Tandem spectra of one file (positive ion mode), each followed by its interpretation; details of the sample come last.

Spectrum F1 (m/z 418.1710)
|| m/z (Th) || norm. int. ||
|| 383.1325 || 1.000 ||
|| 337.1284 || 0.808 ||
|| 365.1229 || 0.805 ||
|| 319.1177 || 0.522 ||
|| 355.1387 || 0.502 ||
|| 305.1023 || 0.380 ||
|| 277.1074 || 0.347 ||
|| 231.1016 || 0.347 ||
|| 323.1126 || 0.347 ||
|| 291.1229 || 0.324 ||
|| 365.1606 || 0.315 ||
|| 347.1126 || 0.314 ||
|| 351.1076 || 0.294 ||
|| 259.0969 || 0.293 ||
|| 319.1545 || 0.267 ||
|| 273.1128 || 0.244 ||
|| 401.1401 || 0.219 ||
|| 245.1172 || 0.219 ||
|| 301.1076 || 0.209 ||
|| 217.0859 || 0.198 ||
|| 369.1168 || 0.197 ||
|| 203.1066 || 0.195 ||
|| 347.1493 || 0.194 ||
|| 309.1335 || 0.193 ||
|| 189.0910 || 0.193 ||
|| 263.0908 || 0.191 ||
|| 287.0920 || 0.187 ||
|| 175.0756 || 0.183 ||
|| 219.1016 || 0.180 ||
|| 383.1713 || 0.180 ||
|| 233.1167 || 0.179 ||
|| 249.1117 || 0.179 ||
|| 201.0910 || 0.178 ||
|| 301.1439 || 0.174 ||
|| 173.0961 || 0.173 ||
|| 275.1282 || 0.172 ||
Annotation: C18H28NO10+; most likely C18H24O10 as [M+NH4]+. No structure assigned. Confidence 0.95. tR 4.3 min.
Peak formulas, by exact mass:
  351.1076 C17H19O8+
  337.1284 C17H21O7+
  323.1126 C16H19O7+
  319.1177 C17H19O6+
  309.1335 C16H21O6+
  305.1023 C16H17O6+
  301.1076 C17H17O5+
  291.1229 C16H19O5+
  287.0920 C16H15O5+
  277.1074 C15H17O5+
  275.1282 C16H19O4+
  273.1128 C16H17O4+
  259.0969 C15H15O4+
  245.1172 C15H17O3+
  219.1016 C13H15O3+
  217.0859 C13H13O3+
  203.1066 C13H15O2+
  201.0910 C13H13O2+
  189.0910 C12H13O2+
  175.0756 C11H11O2+
  173.0961 C12H13O+

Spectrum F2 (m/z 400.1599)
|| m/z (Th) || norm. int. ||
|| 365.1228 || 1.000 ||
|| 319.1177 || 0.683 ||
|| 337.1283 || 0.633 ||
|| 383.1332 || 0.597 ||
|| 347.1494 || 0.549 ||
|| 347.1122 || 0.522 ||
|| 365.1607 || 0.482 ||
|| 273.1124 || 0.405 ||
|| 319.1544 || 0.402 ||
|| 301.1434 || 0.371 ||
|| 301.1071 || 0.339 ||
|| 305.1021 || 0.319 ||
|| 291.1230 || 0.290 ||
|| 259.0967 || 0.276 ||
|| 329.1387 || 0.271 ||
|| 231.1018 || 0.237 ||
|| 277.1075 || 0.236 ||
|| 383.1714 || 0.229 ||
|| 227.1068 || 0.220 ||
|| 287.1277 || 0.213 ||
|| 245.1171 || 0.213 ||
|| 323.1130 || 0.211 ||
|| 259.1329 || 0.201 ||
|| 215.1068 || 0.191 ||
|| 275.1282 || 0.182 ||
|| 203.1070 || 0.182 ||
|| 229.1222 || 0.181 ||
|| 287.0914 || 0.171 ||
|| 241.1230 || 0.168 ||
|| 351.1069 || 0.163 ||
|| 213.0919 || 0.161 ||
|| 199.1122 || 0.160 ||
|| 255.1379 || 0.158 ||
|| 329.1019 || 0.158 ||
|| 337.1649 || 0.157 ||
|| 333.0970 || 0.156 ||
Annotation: C18H26NO9+; most likely C18H22O9 as [M+NH4]+. No structure assigned. tR 4.3 min.

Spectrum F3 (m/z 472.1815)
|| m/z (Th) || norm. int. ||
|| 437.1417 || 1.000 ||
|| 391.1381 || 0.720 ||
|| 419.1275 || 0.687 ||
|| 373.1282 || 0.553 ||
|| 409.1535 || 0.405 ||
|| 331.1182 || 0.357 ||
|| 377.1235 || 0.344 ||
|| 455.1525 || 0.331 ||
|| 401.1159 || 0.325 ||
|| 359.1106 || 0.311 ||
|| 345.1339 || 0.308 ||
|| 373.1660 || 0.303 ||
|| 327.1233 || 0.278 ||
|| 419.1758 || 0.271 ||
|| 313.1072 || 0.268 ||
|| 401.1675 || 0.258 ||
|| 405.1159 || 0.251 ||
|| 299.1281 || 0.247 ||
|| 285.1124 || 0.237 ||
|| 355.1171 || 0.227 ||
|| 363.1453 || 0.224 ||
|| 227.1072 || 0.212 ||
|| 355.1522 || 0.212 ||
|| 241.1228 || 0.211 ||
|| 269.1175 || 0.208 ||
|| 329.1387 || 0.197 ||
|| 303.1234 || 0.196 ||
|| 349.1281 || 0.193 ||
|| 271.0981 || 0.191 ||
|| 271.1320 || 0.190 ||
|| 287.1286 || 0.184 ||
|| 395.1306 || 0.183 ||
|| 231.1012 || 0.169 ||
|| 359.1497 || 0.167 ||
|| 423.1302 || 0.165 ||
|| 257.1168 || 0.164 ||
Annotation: Composition C21H30NO11+; not identified further. This scan alone may not settle the call. tR 4.3 min.

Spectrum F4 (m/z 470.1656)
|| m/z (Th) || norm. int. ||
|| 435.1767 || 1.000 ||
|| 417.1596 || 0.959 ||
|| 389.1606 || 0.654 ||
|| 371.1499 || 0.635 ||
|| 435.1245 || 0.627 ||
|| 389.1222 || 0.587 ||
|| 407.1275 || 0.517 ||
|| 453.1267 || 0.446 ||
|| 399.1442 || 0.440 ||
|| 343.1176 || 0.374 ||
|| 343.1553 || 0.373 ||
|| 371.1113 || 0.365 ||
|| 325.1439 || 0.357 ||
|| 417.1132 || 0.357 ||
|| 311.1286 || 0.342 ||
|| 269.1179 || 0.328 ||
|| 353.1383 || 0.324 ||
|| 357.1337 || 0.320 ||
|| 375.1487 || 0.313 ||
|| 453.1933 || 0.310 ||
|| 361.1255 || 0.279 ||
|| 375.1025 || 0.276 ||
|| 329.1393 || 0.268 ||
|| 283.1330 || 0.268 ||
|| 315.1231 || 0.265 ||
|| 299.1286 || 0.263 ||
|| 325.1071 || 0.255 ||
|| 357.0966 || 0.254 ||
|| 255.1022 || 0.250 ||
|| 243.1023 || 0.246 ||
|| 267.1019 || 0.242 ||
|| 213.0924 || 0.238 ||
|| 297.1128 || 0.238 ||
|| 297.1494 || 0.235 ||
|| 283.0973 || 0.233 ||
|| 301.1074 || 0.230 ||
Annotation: Ion formula probably C21H28NO11+. Another ion of the same compound would help confirm this. tR 4.3 min.

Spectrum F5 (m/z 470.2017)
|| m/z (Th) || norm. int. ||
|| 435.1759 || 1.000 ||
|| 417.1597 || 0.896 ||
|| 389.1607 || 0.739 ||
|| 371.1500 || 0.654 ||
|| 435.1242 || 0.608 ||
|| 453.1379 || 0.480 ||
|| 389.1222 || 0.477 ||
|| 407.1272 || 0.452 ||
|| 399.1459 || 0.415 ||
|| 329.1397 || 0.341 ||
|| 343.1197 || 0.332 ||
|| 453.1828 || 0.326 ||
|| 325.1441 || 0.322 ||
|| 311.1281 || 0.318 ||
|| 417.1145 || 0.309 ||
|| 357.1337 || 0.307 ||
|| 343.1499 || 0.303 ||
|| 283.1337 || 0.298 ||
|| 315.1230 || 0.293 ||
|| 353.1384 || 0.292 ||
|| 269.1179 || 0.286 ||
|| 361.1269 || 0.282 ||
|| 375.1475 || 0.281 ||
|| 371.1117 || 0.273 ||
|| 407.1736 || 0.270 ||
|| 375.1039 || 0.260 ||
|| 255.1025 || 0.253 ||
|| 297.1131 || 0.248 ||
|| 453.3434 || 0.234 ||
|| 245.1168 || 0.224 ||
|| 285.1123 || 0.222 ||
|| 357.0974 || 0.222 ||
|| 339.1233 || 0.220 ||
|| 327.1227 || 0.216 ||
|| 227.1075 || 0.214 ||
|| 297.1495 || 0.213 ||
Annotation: C22H32NO10+; most likely C22H28O10 as [M+NH4]+. No structure assigned. tR 4.3 min.

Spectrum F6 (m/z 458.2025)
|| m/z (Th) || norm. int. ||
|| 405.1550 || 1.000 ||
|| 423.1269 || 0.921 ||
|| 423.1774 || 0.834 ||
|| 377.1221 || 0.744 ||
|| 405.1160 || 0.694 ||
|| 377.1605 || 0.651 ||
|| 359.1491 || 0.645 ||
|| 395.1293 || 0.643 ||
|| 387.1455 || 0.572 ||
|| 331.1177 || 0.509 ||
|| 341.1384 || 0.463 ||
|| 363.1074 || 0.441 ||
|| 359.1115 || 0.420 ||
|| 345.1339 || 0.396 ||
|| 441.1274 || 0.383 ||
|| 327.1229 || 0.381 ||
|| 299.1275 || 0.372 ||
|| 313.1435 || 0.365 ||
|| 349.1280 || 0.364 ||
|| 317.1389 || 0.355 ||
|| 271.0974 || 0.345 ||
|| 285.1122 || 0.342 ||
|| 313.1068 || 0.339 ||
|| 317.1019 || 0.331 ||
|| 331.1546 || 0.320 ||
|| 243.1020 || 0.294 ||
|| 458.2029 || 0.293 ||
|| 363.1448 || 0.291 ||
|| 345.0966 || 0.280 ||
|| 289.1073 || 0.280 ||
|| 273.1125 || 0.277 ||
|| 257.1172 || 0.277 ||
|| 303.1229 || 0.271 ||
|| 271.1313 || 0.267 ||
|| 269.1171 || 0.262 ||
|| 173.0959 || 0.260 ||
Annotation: C21H32NO10+; most likely C21H28O10 as [M+NH4]+. No structure assigned. tR 4.4 min.

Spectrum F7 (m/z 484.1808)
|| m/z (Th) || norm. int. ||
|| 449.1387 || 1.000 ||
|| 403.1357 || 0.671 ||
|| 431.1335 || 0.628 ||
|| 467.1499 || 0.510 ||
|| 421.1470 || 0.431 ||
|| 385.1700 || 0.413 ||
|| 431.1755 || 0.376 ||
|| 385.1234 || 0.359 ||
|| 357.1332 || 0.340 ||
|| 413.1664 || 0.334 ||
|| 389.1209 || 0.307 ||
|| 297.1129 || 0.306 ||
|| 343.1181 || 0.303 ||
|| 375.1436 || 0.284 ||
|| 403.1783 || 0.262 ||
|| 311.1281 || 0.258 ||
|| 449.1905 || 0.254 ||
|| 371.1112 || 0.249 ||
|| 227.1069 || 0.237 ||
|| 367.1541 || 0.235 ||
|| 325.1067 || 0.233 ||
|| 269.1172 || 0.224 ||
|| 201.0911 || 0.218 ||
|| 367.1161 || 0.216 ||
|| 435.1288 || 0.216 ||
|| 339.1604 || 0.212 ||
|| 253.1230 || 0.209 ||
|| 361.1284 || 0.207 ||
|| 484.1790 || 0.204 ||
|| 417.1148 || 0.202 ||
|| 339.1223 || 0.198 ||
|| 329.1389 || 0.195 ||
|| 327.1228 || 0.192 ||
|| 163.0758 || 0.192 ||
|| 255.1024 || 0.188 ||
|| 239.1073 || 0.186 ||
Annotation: C22H30NO11+; most likely C22H26O11 as [M+NH4]+. No structure assigned. tR 4.4 min.

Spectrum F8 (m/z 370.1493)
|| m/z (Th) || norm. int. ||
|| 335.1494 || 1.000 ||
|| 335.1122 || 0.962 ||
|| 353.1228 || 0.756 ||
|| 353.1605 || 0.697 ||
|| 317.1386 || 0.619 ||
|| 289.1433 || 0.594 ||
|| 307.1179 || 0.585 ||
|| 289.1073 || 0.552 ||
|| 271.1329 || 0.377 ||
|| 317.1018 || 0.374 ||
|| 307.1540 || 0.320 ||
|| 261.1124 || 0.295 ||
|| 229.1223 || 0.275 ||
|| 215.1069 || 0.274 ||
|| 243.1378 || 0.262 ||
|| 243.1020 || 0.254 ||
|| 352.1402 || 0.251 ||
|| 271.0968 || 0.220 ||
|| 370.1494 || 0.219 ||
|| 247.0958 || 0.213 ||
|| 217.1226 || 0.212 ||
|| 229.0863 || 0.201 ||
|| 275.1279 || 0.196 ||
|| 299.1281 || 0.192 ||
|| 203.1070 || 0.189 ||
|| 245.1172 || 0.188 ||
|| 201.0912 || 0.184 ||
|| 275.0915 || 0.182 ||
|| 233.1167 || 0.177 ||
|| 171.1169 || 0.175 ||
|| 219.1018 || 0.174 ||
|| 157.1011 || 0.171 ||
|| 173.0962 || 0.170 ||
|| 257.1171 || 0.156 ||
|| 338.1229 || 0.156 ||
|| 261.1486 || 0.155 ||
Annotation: Composition C17H24NO8+; not identified further. tR 4.4 min.

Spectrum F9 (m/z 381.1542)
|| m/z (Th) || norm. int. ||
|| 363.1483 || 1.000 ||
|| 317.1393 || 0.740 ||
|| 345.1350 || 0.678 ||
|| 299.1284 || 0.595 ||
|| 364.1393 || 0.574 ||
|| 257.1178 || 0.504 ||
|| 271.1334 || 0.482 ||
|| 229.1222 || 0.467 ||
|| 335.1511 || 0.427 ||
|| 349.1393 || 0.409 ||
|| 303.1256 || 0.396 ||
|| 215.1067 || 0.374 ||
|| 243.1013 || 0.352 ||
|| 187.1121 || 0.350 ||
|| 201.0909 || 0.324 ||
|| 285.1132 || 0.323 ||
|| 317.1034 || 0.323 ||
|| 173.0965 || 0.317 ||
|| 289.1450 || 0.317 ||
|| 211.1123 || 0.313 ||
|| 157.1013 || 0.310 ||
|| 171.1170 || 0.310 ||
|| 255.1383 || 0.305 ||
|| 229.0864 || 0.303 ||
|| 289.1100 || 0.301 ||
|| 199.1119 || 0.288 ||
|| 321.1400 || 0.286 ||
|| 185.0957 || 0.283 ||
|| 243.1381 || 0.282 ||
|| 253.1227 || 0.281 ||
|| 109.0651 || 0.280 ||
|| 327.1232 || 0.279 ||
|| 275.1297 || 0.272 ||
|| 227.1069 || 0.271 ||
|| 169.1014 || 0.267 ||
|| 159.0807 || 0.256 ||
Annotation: Neutral losses: 2 H2O to 345.1350, 3 H2O to 327.1232, CH2O2 + H2O to 317.1393, C6H12O6 to 201.0909. Small ions: 171.1170 C13H15+, 169.1014 C13H13+, 159.0807 C11H11O+, 157.1013 C12H13+, 109.0651 C7H9O+. tR 4.4 min.

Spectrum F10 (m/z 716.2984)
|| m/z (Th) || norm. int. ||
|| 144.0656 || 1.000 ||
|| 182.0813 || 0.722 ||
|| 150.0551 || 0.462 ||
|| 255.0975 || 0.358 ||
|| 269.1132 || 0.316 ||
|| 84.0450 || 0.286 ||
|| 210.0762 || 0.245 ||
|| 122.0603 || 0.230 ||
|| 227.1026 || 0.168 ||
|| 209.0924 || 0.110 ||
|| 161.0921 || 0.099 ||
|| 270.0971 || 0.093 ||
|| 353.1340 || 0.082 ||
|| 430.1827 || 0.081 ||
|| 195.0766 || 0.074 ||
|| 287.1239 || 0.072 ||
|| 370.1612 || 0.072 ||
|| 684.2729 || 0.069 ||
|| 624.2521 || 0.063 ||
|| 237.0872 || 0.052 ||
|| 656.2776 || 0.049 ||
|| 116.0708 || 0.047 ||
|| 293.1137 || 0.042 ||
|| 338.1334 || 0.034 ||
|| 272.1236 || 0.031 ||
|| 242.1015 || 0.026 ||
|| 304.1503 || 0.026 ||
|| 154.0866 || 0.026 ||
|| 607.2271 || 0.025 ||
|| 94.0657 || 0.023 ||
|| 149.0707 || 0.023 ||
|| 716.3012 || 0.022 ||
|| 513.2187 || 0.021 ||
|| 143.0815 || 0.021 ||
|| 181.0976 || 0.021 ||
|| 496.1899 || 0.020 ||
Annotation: Ion formula probably C30H46N5O15+. Confidence 0.54. tR 4.4 min.
Peak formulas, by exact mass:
  716.3012 precursor
  684.2729 C29H42N5O14+
  624.2521 C27H38N5O12+
  430.1827 C18H28N3O9+
  293.1137 C14H17N2O5+
  287.1239 C12H19N2O6+
  269.1132 C12H17N2O5+
  237.0872 C11H13N2O4+
  227.1026 C10H15N2O4+
  210.0762 C10H12NO4+
  209.0924 C10H13N2O3+
  195.0766 C9H11N2O3+
  182.0813 C9H12NO3+
  161.0921 C6H13N2O3+
  150.0551 C8H8NO2+
  144.0656 C6H10NO3+
  122.0603 C7H8NO+
  116.0708 C5H10NO2+
  84.0450 C4H6NO+

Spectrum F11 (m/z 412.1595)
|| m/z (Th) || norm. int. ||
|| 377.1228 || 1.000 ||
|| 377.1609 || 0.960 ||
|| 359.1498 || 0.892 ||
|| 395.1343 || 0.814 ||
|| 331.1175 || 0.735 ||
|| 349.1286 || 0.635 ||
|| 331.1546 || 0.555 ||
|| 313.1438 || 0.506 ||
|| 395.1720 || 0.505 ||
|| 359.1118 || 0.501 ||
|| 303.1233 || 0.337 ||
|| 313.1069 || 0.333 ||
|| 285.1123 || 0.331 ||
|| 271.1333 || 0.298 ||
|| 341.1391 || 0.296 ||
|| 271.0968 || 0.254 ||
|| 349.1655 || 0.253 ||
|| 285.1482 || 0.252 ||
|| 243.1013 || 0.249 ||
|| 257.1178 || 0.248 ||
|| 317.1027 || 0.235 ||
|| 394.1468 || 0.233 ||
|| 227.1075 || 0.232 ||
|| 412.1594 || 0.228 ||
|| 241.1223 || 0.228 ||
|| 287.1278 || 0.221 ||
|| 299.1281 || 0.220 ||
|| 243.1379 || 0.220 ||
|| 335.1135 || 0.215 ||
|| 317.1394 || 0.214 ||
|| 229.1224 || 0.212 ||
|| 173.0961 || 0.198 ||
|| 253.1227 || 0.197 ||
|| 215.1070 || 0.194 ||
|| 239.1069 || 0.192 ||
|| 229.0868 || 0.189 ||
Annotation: C19H26NO9+; most likely C19H22O9 as [M+NH4]+. No structure assigned. tR 4.5 min.

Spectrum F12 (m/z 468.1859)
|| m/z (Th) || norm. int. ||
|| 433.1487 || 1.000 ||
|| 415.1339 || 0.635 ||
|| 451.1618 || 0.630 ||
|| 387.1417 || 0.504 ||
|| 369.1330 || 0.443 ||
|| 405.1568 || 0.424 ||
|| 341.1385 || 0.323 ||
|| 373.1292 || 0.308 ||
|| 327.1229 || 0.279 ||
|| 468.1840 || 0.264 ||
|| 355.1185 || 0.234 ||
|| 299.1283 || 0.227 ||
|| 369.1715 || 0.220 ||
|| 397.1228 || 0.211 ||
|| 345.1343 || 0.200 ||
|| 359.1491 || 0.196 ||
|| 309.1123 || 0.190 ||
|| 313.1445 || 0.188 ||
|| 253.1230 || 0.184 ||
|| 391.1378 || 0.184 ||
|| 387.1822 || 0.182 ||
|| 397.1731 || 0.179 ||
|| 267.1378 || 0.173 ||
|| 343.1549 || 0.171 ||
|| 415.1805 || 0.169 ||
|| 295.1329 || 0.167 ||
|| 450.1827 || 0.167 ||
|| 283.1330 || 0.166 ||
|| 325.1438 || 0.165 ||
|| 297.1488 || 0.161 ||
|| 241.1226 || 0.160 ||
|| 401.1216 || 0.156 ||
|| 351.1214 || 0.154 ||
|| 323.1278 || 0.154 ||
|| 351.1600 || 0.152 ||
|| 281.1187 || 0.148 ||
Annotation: Ion formula probably C22H30NO10+. tR 4.6 min.

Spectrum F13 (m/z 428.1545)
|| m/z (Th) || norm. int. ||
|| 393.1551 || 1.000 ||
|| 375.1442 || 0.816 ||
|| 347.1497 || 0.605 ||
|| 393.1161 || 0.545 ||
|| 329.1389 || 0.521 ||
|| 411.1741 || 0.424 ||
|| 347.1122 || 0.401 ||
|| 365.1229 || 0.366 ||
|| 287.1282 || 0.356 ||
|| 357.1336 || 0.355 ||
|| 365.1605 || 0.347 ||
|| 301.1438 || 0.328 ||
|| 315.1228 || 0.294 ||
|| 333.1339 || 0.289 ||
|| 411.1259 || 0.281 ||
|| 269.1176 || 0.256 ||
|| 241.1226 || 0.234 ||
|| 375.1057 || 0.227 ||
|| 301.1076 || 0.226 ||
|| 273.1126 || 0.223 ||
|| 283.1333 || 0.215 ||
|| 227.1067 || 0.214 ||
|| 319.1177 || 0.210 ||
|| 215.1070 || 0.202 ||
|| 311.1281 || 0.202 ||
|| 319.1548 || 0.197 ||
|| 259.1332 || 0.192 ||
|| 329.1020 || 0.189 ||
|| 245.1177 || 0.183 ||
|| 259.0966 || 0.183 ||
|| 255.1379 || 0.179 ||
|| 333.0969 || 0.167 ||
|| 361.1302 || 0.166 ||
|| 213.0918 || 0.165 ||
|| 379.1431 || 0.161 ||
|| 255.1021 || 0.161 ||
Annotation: C19H26NO10+; most likely C19H22O10 as [M+NH4]+. No structure assigned. tR 4.6 min.

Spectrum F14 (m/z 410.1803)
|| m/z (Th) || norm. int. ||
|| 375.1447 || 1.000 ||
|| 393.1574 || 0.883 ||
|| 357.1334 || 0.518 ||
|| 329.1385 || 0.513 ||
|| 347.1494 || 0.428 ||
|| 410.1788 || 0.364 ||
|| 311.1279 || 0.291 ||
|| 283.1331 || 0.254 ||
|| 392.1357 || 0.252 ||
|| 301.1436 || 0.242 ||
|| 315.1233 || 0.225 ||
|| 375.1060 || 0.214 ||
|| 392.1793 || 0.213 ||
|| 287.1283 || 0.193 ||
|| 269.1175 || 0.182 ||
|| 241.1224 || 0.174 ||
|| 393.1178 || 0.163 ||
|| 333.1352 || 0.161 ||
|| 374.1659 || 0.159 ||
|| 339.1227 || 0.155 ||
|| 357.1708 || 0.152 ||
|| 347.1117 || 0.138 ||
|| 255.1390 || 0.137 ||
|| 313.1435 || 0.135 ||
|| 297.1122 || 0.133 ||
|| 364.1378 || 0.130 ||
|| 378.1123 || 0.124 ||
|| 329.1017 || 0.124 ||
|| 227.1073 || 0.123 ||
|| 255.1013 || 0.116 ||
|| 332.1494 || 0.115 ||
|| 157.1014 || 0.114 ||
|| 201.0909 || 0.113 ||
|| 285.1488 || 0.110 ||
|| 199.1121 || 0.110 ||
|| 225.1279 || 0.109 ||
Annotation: C20H28NO8+; most likely C20H24O8 as [M+NH4]+. No structure assigned. Confidence 0.88. tR 4.6 min.
Peak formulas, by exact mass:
  410.1788 precursor
  375.1447 C20H23O7+
  357.1334 C20H21O6+
  347.1494 C19H23O6+
  333.1352 C18H21O6+
  332.1494 C18H22NO5+
  329.1385 C19H21O5+
  315.1233 C18H19O5+
  311.1279 C19H19O4+
  301.1436 C18H21O4+
  297.1122 C18H17O4+
  287.1283 C17H19O4+
  285.1488 C18H21O3+
  283.1331 C18H19O3+
  269.1175 C17H17O3+
  255.1390 C17H19O2+
  241.1224 C16H17O2+
  227.1073 C15H15O2+
  225.1279 C16H17O+
  201.0909 C13H13O2+
  199.1121 C14H15O+
  157.1014 C12H13+

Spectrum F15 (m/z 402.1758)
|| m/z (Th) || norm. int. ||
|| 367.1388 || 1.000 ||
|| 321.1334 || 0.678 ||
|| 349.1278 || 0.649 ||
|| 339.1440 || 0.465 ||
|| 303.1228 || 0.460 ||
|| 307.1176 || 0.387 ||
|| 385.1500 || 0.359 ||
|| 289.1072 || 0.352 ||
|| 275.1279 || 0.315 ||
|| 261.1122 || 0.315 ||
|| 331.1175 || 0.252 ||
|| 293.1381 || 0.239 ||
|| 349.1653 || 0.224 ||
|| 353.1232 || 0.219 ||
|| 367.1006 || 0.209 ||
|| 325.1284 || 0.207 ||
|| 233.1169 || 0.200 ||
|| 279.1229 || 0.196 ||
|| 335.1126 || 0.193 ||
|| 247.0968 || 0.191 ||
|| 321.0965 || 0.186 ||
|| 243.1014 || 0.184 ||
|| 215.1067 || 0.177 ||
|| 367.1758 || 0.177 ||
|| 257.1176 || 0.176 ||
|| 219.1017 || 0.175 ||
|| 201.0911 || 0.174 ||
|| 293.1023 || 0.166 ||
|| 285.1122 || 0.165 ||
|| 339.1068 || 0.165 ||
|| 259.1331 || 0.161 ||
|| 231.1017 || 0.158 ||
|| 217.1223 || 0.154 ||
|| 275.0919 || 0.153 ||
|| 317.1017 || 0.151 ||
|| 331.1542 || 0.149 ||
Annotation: C18H28NO9+; most likely C18H24O9 as [M+NH4]+. No structure assigned. Confidence 0.97. tR 4.6 min.
Peak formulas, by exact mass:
  385.1500 C18H25O9+
  353.1232 C17H21O8+
  339.1440 C17H23O7+
  325.1284 C16H21O7+
  321.1334 C17H21O6+
  303.1228 C17H19O5+
  293.1023 C15H17O6+
  289.1072 C16H17O5+
  285.1122 C17H17O4+
  279.1229 C15H19O5+
  275.1279 C16H19O4+
  275.0919 C15H15O5+
  261.1122 C15H17O4+
  259.1331 C16H19O3+
  257.1176 C16H17O3+
  219.1017 C13H15O3+
  217.1223 C14H17O2+
  215.1067 C14H15O2+
  201.0911 C13H13O2+

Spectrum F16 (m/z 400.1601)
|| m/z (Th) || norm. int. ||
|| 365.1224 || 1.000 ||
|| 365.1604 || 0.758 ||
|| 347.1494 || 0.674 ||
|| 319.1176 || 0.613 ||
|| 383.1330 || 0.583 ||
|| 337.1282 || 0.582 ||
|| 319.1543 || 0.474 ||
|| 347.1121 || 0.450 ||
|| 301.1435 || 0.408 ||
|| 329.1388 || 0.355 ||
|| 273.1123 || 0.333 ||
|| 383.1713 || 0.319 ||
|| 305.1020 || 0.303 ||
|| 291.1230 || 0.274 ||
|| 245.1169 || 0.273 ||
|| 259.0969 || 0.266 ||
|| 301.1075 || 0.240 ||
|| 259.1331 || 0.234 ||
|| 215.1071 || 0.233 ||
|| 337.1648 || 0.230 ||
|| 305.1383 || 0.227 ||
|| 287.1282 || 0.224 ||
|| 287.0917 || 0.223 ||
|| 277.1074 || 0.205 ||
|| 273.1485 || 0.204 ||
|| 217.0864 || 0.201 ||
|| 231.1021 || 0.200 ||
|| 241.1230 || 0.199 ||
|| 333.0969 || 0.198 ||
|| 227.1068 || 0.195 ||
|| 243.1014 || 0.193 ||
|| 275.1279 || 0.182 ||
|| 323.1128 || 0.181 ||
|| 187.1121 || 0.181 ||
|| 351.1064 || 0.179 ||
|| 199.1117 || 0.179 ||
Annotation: C18H26NO9+; most likely C18H22O9 as [M+NH4]+. No structure assigned. tR 4.6 min.

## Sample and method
Source given for the study: environmental samples
Mass spectrometer: Q Exactive
Preparation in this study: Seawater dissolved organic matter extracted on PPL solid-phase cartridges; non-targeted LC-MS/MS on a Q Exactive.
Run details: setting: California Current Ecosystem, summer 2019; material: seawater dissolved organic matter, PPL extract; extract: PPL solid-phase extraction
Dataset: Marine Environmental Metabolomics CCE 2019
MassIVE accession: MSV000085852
